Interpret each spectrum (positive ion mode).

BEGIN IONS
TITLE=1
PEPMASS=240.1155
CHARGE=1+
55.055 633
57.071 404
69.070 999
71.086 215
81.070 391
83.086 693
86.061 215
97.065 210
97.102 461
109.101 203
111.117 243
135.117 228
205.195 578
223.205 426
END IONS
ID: Tentative composition C13H19ClNO+. Elutes at 9.2 min.
Assigned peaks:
55.055 C4H7+
57.071 C4H9+
69.070 C5H9+
71.086 C5H11+
81.070 C6H9+
83.086 C6H11+
86.061 C4H8NO+
97.065 C6H9O+
97.102 C7H13+
109.101 C8H13+
111.117 C8H15+
135.117 C10H15+

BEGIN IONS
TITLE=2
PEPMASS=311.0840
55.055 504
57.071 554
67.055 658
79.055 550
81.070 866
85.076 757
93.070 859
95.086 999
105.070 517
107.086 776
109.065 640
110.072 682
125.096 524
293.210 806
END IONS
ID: Tentative formulas, best first: C18H16O3P+ (80% of fragment height); C19H16ClO2+ (80% of fragment height). If right, neutral C18H15O3P, [M+H]+. Assuming C18H16O3P+: fragments: 107.086 C8H11+, 105.070 C8H9+, 93.070 C7H9+, 81.070 C6H9+, 79.055 C6H7+, 67.055 C5H7+, 57.071 C4H9+, 55.055 C4H7+. Elutes at 9.2 min.

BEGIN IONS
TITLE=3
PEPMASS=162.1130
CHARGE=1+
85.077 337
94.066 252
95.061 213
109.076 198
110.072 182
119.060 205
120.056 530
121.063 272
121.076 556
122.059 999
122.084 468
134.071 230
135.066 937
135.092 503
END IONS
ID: Ion formula C7H16NO3+; adduct and structure open. This scan alone may not settle the call. Elutes at 9.3 min.

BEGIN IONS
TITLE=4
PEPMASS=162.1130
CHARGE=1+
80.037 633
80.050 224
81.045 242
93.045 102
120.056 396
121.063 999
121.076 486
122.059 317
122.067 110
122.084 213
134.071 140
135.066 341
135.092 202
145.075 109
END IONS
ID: Ion formula C7H16NO3+; adduct and structure open. This scan alone may not settle the call. Much of the strong signal is not assigned to this ion. Elutes at 10.6 min.

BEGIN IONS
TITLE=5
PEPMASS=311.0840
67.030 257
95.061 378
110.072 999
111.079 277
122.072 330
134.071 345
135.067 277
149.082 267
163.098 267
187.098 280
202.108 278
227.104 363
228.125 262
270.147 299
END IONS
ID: By mass alone: 95.061 C5H7N2+, 67.030 C3H3N2+. Elutes at 11.3 min.

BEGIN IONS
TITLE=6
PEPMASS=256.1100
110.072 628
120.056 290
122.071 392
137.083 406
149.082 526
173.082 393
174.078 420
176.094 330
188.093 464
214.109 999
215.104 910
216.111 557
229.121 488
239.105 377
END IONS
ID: Reads as magnesium adduct ion (MgC18H16+). Elutes at 11.4 min.

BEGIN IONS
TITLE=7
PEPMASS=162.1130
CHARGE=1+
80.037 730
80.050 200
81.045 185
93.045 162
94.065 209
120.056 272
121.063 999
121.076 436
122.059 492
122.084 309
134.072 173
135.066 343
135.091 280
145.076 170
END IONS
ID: Tentative composition C7H16NO3+. This spectrum alone may not be enough to confirm it. Much of the strong signal is not assigned to this ion. Elutes at 11.4 min.

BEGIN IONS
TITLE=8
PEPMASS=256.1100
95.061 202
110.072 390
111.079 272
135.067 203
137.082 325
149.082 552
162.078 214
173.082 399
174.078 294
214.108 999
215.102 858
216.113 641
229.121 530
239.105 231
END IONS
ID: Reads as magnesium adduct ion (MgC18H16+). Elutes at 11.7 min.

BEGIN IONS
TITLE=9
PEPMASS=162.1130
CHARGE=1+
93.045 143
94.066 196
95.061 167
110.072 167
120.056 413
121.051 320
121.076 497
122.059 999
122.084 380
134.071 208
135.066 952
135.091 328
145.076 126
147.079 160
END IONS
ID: Ion formula C7H16NO3+; adduct and structure open. This scan alone may not settle the call. Elutes at 12.1 min.

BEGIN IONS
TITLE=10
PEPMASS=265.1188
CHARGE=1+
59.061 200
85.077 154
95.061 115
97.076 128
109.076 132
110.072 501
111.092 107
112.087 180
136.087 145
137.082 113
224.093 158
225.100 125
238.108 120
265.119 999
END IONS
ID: Tentative composition C13H17N2O4+. This scan alone may not settle the call. Elutes at 12.1 min.
Assigned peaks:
59.061 C2H7N2+
85.077 C4H9N2+
95.061 C5H7N2+
97.076 C5H9N2+
109.076 C6H9N2+
111.092 C6H11N2+
137.082 C5H13O4+
224.093 C11H14NO4+ (loss of C2H3N)
225.100 C11H15NO4+•
238.108 C12H16NO4+ (loss of HCN)
265.119 C13H17N2O4+ (precursor)

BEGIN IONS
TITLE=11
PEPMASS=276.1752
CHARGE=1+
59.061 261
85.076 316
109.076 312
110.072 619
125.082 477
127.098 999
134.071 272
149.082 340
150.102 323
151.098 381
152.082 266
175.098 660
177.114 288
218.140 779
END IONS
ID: By mass alone: 85.076 C4H9N2+, 59.061 C2H7N2+. Elutes at 12.1 min.

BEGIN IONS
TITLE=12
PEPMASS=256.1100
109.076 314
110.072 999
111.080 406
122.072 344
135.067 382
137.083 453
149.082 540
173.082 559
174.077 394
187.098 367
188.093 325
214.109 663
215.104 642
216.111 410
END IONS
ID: Reads as magnesium adduct ion (MgC18H16+). Elutes at 12.1 min.

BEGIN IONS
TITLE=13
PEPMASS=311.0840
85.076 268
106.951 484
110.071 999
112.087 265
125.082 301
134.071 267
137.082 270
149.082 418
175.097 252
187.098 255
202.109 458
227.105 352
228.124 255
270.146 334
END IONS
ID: By mass alone: 134.071 C7H8N3+, 85.076 C4H9N2+. Elutes at 12.1 min.

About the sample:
Source given for the study: chemicals
Mass spectrometer: Q Exactive Plus
Preparation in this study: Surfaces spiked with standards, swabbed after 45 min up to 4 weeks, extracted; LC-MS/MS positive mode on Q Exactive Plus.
Time: 10080 min
Dose: 0.005 uM
Setting: Metal surface
Material: cyclobenzaprine
Title: Swabbing Project Massive Documents data
Keywords: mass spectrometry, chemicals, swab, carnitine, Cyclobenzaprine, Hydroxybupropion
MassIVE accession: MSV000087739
